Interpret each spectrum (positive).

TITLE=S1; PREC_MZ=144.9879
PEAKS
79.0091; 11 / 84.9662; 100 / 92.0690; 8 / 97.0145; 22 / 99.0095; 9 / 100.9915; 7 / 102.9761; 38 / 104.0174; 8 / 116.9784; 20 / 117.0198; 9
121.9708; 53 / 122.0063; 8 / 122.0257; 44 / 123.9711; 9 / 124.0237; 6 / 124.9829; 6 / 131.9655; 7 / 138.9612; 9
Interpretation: Reads as inorganic or metal-containing ion. Observed at 6.4 min.

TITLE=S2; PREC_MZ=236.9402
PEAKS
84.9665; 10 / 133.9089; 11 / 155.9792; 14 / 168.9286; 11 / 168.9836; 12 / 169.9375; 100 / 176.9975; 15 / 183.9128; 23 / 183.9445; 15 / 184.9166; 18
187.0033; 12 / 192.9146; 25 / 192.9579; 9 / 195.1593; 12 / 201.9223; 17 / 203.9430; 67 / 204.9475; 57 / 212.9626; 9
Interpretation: Reads as inorganic or metal-containing ion. This scan alone may not settle the call. Observed at 6.6 min.

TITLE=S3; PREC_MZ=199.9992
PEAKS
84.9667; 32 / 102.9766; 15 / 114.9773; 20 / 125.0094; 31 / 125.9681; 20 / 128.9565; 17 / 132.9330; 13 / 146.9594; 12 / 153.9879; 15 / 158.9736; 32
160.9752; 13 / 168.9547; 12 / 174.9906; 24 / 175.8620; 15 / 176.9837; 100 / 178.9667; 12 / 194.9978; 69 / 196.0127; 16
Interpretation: Reads as inorganic or metal-containing ion. This scan alone may not settle the call. Observed at 6.5 min.

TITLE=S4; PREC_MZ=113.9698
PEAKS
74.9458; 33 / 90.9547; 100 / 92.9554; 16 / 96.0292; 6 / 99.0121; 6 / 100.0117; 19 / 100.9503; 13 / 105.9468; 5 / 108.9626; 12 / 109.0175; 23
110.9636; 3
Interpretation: Reads as inorganic or metal-containing ion. Observed at 6.4 min.

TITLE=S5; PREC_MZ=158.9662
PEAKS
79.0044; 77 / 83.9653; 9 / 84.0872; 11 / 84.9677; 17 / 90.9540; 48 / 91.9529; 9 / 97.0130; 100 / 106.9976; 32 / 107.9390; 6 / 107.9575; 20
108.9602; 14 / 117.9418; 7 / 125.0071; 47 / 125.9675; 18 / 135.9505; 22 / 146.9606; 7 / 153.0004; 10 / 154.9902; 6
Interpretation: Reads as inorganic or metal-containing ion. Observed at 6.8 min.

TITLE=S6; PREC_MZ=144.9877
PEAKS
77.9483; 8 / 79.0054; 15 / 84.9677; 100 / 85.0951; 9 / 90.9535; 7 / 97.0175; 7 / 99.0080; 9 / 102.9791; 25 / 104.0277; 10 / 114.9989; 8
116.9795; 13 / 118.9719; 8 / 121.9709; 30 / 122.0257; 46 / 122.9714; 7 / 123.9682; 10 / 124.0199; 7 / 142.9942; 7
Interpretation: Reads as inorganic or metal-containing ion. Observed at 6.4 min.

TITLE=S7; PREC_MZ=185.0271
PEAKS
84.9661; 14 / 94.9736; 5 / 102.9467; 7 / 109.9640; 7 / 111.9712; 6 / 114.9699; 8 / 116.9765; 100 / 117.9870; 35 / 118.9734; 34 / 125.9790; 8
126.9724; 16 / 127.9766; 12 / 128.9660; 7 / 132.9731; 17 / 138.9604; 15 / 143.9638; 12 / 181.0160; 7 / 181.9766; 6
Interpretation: Reads as inorganic or metal-containing ion. This scan alone may not settle the call. Observed at 6.4 min.

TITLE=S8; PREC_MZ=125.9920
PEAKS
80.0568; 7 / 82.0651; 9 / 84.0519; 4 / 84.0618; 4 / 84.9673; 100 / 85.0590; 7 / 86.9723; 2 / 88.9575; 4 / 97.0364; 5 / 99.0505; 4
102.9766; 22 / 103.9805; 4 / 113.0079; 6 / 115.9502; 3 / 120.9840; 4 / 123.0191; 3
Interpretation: Reads as inorganic or metal-containing ion. Observed at 6.8 min.

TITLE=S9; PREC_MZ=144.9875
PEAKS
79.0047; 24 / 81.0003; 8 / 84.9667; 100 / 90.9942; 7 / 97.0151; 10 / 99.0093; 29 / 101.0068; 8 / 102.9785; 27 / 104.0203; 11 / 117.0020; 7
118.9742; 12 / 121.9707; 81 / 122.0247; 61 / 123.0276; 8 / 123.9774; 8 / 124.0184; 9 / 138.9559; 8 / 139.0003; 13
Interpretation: Reads as inorganic or metal-containing ion. Observed at 6.5 min.

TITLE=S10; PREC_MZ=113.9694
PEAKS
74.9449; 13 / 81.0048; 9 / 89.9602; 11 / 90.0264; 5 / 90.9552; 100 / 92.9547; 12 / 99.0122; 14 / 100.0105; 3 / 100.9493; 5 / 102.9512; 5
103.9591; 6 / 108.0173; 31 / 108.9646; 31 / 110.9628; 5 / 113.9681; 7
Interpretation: Reads as inorganic or metal-containing ion. Observed at 6.5 min.

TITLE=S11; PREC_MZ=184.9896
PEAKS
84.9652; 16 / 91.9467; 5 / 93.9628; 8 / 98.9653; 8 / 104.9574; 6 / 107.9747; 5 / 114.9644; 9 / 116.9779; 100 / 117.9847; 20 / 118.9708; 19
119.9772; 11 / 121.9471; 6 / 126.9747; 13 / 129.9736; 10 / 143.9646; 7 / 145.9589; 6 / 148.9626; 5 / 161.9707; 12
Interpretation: Reads as inorganic or metal-containing ion. Observed at 6.3 min.

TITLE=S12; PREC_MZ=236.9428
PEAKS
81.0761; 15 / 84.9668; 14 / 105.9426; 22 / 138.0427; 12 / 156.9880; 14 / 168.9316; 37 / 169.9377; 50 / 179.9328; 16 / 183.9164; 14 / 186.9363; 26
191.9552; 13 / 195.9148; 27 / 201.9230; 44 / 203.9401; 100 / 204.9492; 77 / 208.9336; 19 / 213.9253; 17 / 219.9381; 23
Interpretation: Reads as inorganic or metal-containing ion. This scan alone may not settle the call. Observed at 6.7 min.

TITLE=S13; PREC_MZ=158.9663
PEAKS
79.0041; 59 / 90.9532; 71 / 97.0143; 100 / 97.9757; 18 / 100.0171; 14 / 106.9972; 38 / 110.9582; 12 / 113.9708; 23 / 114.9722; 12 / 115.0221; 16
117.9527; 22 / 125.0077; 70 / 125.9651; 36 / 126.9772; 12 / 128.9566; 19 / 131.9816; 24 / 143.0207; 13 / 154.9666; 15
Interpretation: Reads as inorganic or metal-containing ion. Observed at 6.7 min.

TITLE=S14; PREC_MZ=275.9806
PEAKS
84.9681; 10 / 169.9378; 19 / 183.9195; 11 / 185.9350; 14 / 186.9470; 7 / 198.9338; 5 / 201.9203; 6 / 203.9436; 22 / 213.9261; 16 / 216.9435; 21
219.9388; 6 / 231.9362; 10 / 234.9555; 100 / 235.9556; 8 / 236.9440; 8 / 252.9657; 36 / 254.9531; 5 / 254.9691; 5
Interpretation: Reads as inorganic or metal-containing ion. This scan alone may not settle the call. Observed at 6.7 min.

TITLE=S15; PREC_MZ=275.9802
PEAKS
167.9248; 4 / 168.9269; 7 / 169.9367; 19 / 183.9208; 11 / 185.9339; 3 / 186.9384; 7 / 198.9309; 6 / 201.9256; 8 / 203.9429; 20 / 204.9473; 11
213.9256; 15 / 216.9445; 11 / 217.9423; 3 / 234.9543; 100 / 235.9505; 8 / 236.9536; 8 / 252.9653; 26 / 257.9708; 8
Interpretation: Reads as inorganic or metal-containing ion. Observed at 6.8 min.

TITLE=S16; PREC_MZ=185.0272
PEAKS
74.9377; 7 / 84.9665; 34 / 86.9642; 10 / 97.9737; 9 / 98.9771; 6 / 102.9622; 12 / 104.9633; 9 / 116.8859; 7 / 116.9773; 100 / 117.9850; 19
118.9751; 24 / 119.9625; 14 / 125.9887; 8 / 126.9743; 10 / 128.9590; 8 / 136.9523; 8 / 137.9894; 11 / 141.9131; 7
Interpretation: Reads as inorganic or metal-containing ion. This scan alone may not settle the call. Observed at 6.4 min.

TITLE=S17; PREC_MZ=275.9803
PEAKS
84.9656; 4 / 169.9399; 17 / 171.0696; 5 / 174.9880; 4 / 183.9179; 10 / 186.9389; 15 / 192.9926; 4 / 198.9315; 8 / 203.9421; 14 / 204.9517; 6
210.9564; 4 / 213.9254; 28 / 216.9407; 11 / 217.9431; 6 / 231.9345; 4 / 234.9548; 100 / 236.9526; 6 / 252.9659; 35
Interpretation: Reads as inorganic or metal-containing ion. This scan alone may not settle the call. Observed at 6.7 min.

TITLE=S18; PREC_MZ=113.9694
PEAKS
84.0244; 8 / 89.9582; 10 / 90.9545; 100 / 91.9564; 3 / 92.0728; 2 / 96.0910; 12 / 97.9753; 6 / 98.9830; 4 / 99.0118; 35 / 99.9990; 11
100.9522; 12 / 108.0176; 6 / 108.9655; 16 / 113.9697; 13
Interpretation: Reads as inorganic or metal-containing ion. Observed at 6.6 min.

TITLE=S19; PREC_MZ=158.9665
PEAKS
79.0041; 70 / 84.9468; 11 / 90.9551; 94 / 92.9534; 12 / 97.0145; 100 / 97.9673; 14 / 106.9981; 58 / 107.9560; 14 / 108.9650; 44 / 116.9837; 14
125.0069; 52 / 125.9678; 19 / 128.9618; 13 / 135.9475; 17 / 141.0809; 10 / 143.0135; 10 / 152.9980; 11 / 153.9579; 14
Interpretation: Reads as inorganic or metal-containing ion. Observed at 6.7 min.

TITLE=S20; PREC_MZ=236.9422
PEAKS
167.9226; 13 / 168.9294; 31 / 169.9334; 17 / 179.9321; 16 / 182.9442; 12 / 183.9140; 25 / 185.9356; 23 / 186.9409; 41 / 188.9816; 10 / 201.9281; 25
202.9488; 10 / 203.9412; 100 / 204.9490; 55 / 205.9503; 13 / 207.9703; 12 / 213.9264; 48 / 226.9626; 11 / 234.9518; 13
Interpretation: Reads as inorganic or metal-containing ion. This scan alone may not settle the call. Observed at 6.7 min.

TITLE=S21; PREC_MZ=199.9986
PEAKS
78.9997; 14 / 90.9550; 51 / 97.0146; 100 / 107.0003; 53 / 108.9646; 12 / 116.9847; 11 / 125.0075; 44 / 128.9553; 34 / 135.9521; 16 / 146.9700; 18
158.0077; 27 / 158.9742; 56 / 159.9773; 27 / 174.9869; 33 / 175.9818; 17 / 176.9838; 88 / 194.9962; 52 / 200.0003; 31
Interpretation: Reads as inorganic or metal-containing ion. Observed at 6.8 min.

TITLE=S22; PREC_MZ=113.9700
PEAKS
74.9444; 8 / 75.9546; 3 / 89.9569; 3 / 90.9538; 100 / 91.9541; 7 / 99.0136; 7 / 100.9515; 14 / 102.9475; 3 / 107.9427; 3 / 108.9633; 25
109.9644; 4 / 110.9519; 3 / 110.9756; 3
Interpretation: Reads as inorganic or metal-containing ion. This scan alone may not settle the call. Observed at 6.7 min.

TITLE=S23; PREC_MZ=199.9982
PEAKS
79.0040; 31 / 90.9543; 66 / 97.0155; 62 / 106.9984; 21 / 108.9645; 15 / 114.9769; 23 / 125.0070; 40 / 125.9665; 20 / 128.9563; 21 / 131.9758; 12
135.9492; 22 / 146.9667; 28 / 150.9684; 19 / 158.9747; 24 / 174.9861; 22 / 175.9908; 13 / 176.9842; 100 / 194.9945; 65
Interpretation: Reads as inorganic or metal-containing ion. Observed at 6.8 min.

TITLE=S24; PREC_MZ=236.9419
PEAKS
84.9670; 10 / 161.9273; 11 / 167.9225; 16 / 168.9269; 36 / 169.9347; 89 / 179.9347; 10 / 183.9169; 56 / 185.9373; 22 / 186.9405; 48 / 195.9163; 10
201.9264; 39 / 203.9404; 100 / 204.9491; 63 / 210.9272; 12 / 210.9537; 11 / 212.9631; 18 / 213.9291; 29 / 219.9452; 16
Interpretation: Reads as inorganic or metal-containing ion. Observed at 6.8 min.

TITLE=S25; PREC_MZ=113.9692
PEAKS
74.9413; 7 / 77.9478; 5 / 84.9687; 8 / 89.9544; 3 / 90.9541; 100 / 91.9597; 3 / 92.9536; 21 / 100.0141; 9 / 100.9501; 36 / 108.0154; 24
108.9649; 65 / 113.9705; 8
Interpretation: Reads as inorganic or metal-containing ion. This scan alone may not settle the call. Observed at 6.5 min.

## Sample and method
Source: Mus musculus
Acquired on: impact
Time: 8 weeks post-infection
Treatment: Leishmania major infection
Material: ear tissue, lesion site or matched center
Extract: aqueous (50% methanol)
Project: Leishmania major ear infection Apr 2017
